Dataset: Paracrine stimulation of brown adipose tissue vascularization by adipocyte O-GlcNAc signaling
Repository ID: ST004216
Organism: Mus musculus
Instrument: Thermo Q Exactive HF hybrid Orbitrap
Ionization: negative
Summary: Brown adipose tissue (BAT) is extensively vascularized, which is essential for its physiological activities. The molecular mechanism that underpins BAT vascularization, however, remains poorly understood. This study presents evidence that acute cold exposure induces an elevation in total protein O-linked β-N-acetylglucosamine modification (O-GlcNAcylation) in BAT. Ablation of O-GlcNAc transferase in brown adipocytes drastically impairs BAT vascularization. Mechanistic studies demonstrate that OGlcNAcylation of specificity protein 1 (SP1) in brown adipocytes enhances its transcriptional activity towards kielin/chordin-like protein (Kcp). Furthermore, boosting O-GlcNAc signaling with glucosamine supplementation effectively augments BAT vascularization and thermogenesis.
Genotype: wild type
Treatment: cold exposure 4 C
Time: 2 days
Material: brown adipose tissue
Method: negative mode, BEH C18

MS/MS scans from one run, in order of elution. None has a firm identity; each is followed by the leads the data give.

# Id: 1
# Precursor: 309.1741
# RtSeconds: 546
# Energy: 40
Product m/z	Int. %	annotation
79.9573	7
96.9601	72	HO4S-
122.9757	4	C2H3O4S- (loss of C12H26O)
309.1739	100	precursor
Call: [M-H]- of C14H30O5S; probably C12-ae1s (tentative), CCCCCCCCCCCCOCCOS(=O)(=O)O or a near isomer. Class: Organic sulfuric acids and derivatives. (p = 0.81).
Candidates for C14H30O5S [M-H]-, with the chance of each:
  C12-ae1s (tentative), CCCCCCCCCCCCOCCOS(=O)(=O)O 81%
  not listed 19%

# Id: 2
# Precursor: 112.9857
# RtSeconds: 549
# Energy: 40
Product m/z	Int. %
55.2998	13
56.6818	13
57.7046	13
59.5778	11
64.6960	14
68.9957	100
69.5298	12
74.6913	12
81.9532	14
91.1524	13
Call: [M-H]- of C2HF3O2; a weak lead is Trifluoroacetic acid, O=C(O)C(F)(F)F or something close to it.

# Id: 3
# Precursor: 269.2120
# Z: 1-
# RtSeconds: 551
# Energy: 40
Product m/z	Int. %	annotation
59.0138	100	C2H3O2-
269.2121	63	precursor
Call: Ion formula C16H29O3-; adduct and structure open. This scan alone may not settle the call. (p = 0.93)

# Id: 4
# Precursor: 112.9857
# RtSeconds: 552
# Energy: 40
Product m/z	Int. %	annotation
58.2707	12
60.2821	11
68.9957	100	CF3- (loss of CO2)
72.1656	12
76.7057	17
89.9630	12
Call: Likely Trifluoroacetic acid, O=C(O)C(F)(F)F (C2HF3O2, [M-H]-). Class: Carboxylic acids and derivatives. This scan alone may not settle the call. (p = 0.78).
Candidates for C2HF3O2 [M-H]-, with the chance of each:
  Trifluoroacetic acid, O=C(O)C(F)(F)F 78%
  not listed 22%

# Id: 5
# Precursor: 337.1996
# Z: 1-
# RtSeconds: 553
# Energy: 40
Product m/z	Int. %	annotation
59.0137	62	C2H3O2-
108.9907	6	C3H2NaO3-
269.2120	100	C16H29O3- (loss of CHNaO2)
337.2033	17	precursor
Call: Ion formula probably C17H30NaO5-. Another ion of the same compound would help confirm this. (p = 0.89)

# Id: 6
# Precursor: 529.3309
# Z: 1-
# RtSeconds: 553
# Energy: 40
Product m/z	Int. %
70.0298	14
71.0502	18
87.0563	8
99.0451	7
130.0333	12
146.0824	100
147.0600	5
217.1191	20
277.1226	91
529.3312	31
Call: Candidate ion formulas, none certain: C27H49N2O6S-, score 0.58. Top candidate: [M-H]- of C27H50N2O6S. If C27H49N2O6S-: main product ions: 217.1191 C9H17N2O4-, 147.0600 C5H11N2OS-, 146.0824 C6H12NO3-, 130.0333 C5H8NOS-, 99.0451 C5H7O2-, 87.0563 C3H7N2O-, 71.0502 C4H7O-, 70.0298 C3H4NO-.

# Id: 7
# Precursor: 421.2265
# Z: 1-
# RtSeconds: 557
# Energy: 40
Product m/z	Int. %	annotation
80.9652	100	HO3S-
421.2267	30	precursor
Call: Tentatively Docusate, CCCCC(CC)COC(=O)CC(C(=O)OCC(CC)CCCC)S(=O)(=O)O (C20H38O7S, [M-H]-). This scan alone may not settle the call. (p = 0.53).
Candidates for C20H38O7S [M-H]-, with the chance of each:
  Docusate, CCCCC(CC)COC(=O)CC(C(=O)OCC(CC)CCCC)S(=O)(=O)O 53%
  1,4-dioctoxy-1,4-dioxobutane-2-sulfonic acid, CCCCCCCCOC(=O)CC(C(=O)OCCCCCCCC)S(=O)(=O)O 10%
  not listed 37%

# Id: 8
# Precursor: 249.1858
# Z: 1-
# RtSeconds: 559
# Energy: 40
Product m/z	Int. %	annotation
59.0138	14	C2H3O2- (loss of C14H22)
83.0502	2	C5H7O- (loss of C11H18O)
112.9858	8
177.1649	2	C13H21- (loss of C3H4O2)
205.1962	7	C15H25- (loss of CO2)
231.1750	2	C16H23O- (loss of H2O)
249.1858	100	precursor
Call: Tentatively the lipid FA 16:3 (C16H26O2, [M-H]-). (p = 0.60)

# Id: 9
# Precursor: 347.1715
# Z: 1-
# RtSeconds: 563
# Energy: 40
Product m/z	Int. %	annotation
143.9001	11
217.0723	33	C9H13O6- (loss of C7H14O2)
236.9909	13
285.1359	11
294.1056	12
301.1660	100	C15H25O6- (loss of CH2O2)
308.2471	11
313.3228	11
337.6733	10
Call: Ion formula probably C16H27O8-. This scan alone may not settle the call. (p = 0.88)

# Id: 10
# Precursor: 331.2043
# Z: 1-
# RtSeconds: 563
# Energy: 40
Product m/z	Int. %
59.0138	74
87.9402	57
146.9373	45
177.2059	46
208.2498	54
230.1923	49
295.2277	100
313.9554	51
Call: Ion formula probably C18H32ClO3-. Much of the strong signal is not assigned to this ion.

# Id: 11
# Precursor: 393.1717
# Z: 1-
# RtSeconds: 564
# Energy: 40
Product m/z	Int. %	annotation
183.0122	27	C8H7O3S-
325.1845	100	C18H29O3S- (loss of CHNaO2)
Call: [M-H+HCOONa]- of C18H30O3S; a weak lead is 4-dodecan-6-ylbenzenesulfonic acid, CCCCCCC(CCCCC)c1ccc(S(=O)(=O)O)cc1 or something close to it. Another ion of the same compound would help confirm this. (p = 0.51)

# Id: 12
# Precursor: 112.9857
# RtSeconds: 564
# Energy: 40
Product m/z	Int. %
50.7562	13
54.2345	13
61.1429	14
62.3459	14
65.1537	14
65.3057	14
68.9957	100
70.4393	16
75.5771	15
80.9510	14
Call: Ion formula C2F3O2-; adduct and structure open. This scan alone may not settle the call. Much of the strong signal is not assigned to this ion.

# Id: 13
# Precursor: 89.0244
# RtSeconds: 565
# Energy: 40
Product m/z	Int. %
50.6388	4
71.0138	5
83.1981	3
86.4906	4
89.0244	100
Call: Ion formula C3H5O3-; adduct and structure open. This scan alone may not settle the call.

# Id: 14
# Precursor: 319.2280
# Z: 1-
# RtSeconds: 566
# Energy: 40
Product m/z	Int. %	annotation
59.0138	100	C2H3O2-
319.2279	43	precursor
Call: Tentatively the lipid FA 20:4;O (C20H32O3, [M-H]-). (p = 0.66)

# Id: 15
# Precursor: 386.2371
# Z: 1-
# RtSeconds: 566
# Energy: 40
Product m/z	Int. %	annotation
79.9574	36
80.9652	8	HO3S-
106.9809	11	C2H3O3S-
124.0075	5	C2H6NO3S-
386.2375	100	precursor
Call: Tentatively the lipid FA 18:2 amide of taurine (C20H37NO4S, [M-H]-). (p = 0.61)

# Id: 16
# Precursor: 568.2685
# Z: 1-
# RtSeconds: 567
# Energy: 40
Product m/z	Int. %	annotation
78.9590	61	O3P-
96.9696	5	H2O4P-
152.9960	100	C3H6O5P-
481.2361	25	C25H38O7P- (loss of C3H5NO2)
Call: Tentatively the lipid LPS 22:6 (C28H44NO9P, [M-H]-). (p = 0.55)

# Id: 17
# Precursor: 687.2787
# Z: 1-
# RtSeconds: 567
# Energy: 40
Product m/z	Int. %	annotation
78.9590	43	O3P-
96.9696	9	H2O4P-
152.9960	43
241.0117	19
303.2330	25	C20H31O2-
315.0488	5
619.2912	100	C29H48O12P- (loss of CHNaO2)
Call: Tentatively the lipid LPI 20:4 (C29H49O12P, [M-H+HCOONa]-). Another ion of the same compound would help confirm this. (p = 0.58)

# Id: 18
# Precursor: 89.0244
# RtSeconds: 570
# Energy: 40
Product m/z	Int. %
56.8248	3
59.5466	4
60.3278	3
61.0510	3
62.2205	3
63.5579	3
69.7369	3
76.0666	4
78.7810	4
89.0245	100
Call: Ion formula C3H5O3-; adduct and structure open. This scan alone may not settle the call.

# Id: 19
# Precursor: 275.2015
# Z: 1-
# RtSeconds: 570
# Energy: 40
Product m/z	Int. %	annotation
59.0138	5	C2H3O2-
68.0296	1
71.0138	1	C3H3O2-
83.0502	1	C5H7O- (loss of C13H20O)
177.1650	2	C13H21- (loss of C5H6O2)
203.1800	1	C15H23- (loss of C3H4O2)
231.2120	8	C17H27- (loss of CO2)
257.1909	1	C18H25O- (loss of H2O)
273.1864	1
275.2016	100	precursor
Call: Tentatively the lipid FA 18:4 (C18H28O2, [M-H]-). (p = 0.57)

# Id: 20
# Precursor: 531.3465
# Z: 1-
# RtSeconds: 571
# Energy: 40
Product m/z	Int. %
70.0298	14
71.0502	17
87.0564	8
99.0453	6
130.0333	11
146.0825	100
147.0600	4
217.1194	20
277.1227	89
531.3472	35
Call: Candidate ion formulas, none certain: C27H51N2O6S-, score 0.62. Top candidate: [M-H]- of C27H52N2O6S. If C27H51N2O6S-: main product ions: 217.1194 C9H17N2O4-, 147.0600 C5H11N2OS-, 146.0825 C6H12NO3-, 130.0333 C5H8NOS-, 99.0453 C5H7O2-, 87.0564 C3H7N2O-, 71.0502 C4H7O-, 70.0298 C3H4NO-.

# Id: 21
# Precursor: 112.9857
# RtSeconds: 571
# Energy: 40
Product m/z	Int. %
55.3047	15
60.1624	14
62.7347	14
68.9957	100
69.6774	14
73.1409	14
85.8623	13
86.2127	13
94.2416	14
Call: Ion formula C2F3O2-; adduct and structure open. This scan alone may not settle the call.

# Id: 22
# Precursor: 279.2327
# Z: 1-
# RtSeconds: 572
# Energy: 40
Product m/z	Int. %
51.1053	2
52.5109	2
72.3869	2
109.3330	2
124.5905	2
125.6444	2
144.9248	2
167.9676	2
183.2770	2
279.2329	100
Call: Ion formula probably C18H31O2-. This scan alone may not settle the call.

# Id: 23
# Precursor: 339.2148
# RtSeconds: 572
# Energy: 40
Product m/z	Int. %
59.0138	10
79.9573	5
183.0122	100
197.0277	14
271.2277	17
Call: Ion formula C17H32NaO5-; adduct and structure open. Another ion of the same compound would help confirm this. The spectrum may be mixed.

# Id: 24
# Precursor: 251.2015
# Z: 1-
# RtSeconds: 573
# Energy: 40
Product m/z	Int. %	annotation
59.0138	1	C2H3O2- (loss of C14H24)
233.1909	1	C16H25O- (loss of H2O)
251.2016	100	precursor
Call: Tentatively the lipid FA 16:2 (C16H28O2, [M-H]-). (p = 0.55)

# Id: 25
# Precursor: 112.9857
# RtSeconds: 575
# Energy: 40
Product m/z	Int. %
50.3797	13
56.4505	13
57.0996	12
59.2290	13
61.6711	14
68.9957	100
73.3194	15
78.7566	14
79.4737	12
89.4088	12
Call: Ion formula C2F3O2-; adduct and structure open. This scan alone may not settle the call. Much of the strong signal is not assigned to this ion.

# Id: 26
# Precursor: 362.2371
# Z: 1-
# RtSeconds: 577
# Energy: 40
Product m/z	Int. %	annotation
79.9574	28
80.9652	7	HO3S-
106.9809	10	C2H3O3S-
124.0075	5	C2H6NO3S-
296.2598	1	C18H34NO2- (loss of H2O2S)
362.2374	100	precursor
Call: [M-H]- of C18H37NO4S; probably Tau-C16:0, CCCCCCCCCCCCCCCC(=O)NCCS(=O)(=O)O or a near isomer. Class: Fatty Acyls. (p = 0.81).
Candidates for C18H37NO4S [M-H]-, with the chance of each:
  Tau-C16:0, CCCCCCCCCCCCCCCC(=O)NCCS(=O)(=O)O 81%
  not listed 19%

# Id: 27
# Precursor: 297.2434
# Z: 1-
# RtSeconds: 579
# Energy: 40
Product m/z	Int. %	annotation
59.0138	100	C2H3O2-
297.2437	71	precursor
Call: Likely the lipid FA 18:1;O (C18H34O3, [M-H]-). (p = 0.72)

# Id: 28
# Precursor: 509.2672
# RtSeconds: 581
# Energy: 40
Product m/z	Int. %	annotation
78.9591	10	O3P-
152.9961	13	C3H6O5P-
281.2487	100	C18H33O2-
327.2332	8	C22H31O2- (loss of C5H11O5P)
Call: C27H42O7P-; most likely C27H43O7P as [M-H]-. No structure assigned. (p = 0.86) The spectrum may be mixed.
Candidates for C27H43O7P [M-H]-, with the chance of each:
  CCC=CCC=CCC=CCC=CCC=CCC=CCCC(=O)OCC(O)COP(=O)(O)OCC (in silico) 13%
  CCC=CCC=CCC=CCC=CCC=CCC=CCCC(=O)OC(CO)COP(=O)(O)OCC (in silico) 7%
  not listed 80%

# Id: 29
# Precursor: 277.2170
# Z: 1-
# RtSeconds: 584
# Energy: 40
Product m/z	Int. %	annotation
59.0138	1	C2H3O2-
233.2272	1	C17H29- (loss of CO2)
277.2173	100	precursor
Call: C18H29O2-; most likely C18H30O2 as [M-H]-. No structure assigned. (p = 0.99)

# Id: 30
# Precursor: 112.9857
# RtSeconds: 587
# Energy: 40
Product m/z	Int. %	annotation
58.1574	9
58.4451	9
68.9957	100	CF3- (loss of CO2)
85.0717	10
Call: Likely Trifluoroacetic acid, O=C(O)C(F)(F)F (C2HF3O2, [M-H]-). This scan alone may not settle the call. (p = 0.76).
Candidates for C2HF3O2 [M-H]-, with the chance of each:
  Trifluoroacetic acid, O=C(O)C(F)(F)F 76%
  not listed 24%

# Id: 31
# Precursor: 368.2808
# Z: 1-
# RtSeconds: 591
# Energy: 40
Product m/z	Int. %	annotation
136.9690	18
148.9437	18
281.2484	100	C18H33O2- (loss of C3H5NO2)
289.1364	20
323.2220	19	C19H31O4- (loss of C2H7N)
Call: C21H38NO4-; most likely C21H39NO4 as [M-H]-. No structure assigned. (p = 0.72)

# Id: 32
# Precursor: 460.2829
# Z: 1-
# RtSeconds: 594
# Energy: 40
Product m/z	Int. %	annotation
78.9591	100	O3P-
140.0121	26	C2H7NO4P-
196.0381	22	C5H11NO5P-
263.2379	4	C18H31O- (loss of C5H12NO5P)
460.2836	86	precursor
Call: Tentatively the lipid LPE O-18:3 (C23H44NO6P, [M-H]-). (p = 0.61)

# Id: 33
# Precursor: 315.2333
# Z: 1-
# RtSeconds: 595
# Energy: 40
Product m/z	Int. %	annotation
59.0138	5	C2H3O2-
78.9592	4
192.0173	3
203.0591	3
216.2381	3
217.1970	5	C16H25- (loss of C5H6O2)
239.0176	3
271.2428	18	C20H31- (loss of CO2)
290.2432	3
315.2332	100	precursor
Call: Tentatively the lipid FA 21:5 (C21H32O2, [M-H]-). (p = 0.59)

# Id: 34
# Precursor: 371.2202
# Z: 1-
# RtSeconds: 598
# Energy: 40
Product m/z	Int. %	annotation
59.0138	6	C2H3O2-
259.2429	7	C19H31- (loss of C2HNaO4)
303.2331	100	C20H31O2- (loss of CHNaO2)
371.2206	32	precursor
Call: Likely the lipid FA 20:4 (C20H32O2, [M-H+HCOONa]-). Another ion of the same compound would help confirm this. (p = 0.88)
